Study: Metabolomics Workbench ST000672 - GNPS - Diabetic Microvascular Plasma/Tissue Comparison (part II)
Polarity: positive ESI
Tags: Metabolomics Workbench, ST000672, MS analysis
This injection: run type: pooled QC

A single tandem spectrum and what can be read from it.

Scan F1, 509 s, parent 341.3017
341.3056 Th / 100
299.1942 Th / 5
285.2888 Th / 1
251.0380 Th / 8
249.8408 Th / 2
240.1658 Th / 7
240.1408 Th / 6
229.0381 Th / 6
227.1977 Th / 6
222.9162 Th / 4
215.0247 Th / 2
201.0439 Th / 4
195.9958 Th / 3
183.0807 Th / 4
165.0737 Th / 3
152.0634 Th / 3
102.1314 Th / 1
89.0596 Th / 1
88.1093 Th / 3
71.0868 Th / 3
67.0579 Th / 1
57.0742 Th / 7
Tentative composition C21H41O3+. Possibly formed in the source.
